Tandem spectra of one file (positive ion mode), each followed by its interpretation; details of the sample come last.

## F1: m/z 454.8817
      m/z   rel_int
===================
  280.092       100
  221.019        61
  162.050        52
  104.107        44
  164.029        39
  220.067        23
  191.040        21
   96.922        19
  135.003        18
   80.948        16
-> Small ions: 104.107 C5H14NO+. Possible markers: 104.107 (choline). Formula: undetermined. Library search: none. Eluted at 0.3 min.

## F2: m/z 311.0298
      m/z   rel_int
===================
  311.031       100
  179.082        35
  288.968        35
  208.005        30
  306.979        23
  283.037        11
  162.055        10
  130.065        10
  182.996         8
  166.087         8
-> Formula: undetermined. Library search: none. Eluted at 0.8 min.

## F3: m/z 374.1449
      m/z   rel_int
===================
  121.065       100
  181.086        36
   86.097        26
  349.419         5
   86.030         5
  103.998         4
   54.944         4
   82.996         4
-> Ranked ion formulas (unconfirmed): C16H24NO9+, score 0.76. If C16H24NO9+: fragments: 181.086 C10H13O3+, 121.065 C8H9O+. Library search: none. Eluted at 2.9 min.

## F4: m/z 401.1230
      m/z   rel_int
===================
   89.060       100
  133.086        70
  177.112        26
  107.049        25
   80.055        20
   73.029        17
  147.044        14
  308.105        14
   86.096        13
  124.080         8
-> Small ions: 133.086 C6H13O3+, 107.049 C7H7O+, 89.060 C4H9O2+, 86.096 C5H12N+, 73.029 C3H5O2+. Possible markers: 133.086 (polyethylene glycol unit), 89.060 (polyethylene glycol unit). Formula: undetermined. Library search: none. Eluted at 3.3 min.

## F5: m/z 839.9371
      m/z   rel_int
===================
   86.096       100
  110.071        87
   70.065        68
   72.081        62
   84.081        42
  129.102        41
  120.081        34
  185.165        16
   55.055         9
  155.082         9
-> Small ions: 155.082 C7H11N2O2+, 129.102 C6H13N2O+, 120.081 C8H10N+, 110.071 C5H8N3+, 86.096 C5H12N+, 84.081 C5H10N+, 72.081 C4H10N+, 70.065 C4H8N+, 55.055 C4H7+. Possible markers: 120.081 (phenylalanine immonium), 110.071 (histidine immonium), 86.096 (leucine or isoleucine immonium). Formula: undetermined. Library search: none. Eluted at 4.3 min.

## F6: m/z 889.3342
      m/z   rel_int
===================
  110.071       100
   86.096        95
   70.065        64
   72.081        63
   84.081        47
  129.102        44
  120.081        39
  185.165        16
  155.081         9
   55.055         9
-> Small ions: 155.081 C7H11N2O2+, 129.102 C6H13N2O+, 120.081 C8H10N+, 110.071 C5H8N3+, 86.096 C5H12N+, 84.081 C5H10N+, 72.081 C4H10N+, 70.065 C4H8N+, 55.055 C4H7+. Possible markers: 120.081 (phenylalanine immonium), 110.071 (histidine immonium), 86.096 (leucine or isoleucine immonium). Formula: undetermined. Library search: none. Eluted at 4.4 min.

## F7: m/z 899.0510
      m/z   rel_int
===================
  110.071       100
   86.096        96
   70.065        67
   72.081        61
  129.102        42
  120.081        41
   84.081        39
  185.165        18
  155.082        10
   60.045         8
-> Small ions: 155.082 C7H11N2O2+, 129.102 C6H13N2O+, 120.081 C8H10N+, 110.071 C5H8N3+, 86.096 C5H12N+, 84.081 C5H10N+, 72.081 C4H10N+, 70.065 C4H8N+, 60.045 C2H6NO+. Possible markers: 120.081 (phenylalanine immonium), 110.071 (histidine immonium), 86.096 (leucine or isoleucine immonium). Formula: undetermined. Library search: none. Eluted at 4.4 min.

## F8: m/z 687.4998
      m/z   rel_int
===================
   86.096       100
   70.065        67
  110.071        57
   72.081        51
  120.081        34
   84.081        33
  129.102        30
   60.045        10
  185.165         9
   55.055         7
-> Small ions: 129.102 C6H13N2O+, 120.081 C8H10N+, 110.071 C5H8N3+, 86.096 C5H12N+, 84.081 C5H10N+, 72.081 C4H10N+, 70.065 C4H8N+, 60.045 C2H6NO+, 55.055 C4H7+. Possible markers: 120.081 (phenylalanine immonium), 110.071 (histidine immonium), 86.096 (leucine or isoleucine immonium). Formula: undetermined. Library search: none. Eluted at 4.4 min.

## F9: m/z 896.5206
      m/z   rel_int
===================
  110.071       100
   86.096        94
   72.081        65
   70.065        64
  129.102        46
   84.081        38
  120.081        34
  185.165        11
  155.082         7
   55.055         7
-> Small ions: 155.082 C7H11N2O2+, 129.102 C6H13N2O+, 120.081 C8H10N+, 110.071 C5H8N3+, 86.096 C5H12N+, 84.081 C5H10N+, 72.081 C4H10N+, 70.065 C4H8N+, 55.055 C4H7+. Possible markers: 120.081 (phenylalanine immonium), 110.071 (histidine immonium), 86.096 (leucine or isoleucine immonium). Formula: undetermined. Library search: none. Eluted at 4.4 min.

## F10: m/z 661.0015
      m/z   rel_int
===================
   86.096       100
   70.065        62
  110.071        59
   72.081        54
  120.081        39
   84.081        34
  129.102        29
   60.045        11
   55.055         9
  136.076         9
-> Small ions: 136.076 C8H10NO+, 129.102 C6H13N2O+, 120.081 C8H10N+, 110.071 C5H8N3+, 86.096 C5H12N+, 84.081 C5H10N+, 72.081 C4H10N+, 70.065 C4H8N+, 60.045 C2H6NO+, 55.055 C4H7+. Possible markers: 120.081 (phenylalanine immonium), 110.071 (histidine immonium), 86.096 (leucine or isoleucine immonium). Formula: undetermined. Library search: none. Eluted at 4.5 min.

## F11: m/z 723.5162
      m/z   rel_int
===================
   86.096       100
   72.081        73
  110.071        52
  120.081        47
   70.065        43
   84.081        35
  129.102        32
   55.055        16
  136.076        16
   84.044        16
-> Small ions: 136.076 C8H10NO+, 129.102 C6H13N2O+, 120.081 C8H10N+, 110.071 C5H8N3+, 86.096 C5H12N+, 84.081 C5H10N+, 84.044 C4H6NO+, 72.081 C4H10N+, 70.065 C4H8N+, 55.055 C4H7+. Possible markers: 136.076 (tyrosine immonium), 120.081 (phenylalanine immonium), 110.071 (histidine immonium). Ranked ion formulas (unconfirmed): C41H67N6O5+, score 0.10. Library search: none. Eluted at 4.7 min.

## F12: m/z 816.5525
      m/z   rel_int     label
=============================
  184.073       100
  185.077        20
   86.096        18 C5H12N+
  146.982        10 C2H5NaO4P+
  186.078         7
  125.000         5
-> Ion formula probably C45H80NNaO8P+. Another ion of the same compound would help confirm this. Confidence 0.80. Eluted at 7.5 min.

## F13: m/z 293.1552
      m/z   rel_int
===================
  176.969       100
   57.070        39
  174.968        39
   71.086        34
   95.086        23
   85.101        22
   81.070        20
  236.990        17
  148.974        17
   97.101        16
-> Small ions: 95.086 C7H11+, 85.101 C6H13+, 81.070 C6H9+, 71.086 C5H11+, 57.070 C4H9+. Formula: undetermined. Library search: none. Eluted at 7.6 min.

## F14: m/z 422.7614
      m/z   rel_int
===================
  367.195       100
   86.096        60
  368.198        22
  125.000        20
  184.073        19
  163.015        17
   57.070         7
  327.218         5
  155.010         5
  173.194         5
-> Small ions: 86.096 C5H12N+, 57.070 C4H9+. Formula: undetermined. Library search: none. Eluted at 7.9 min.
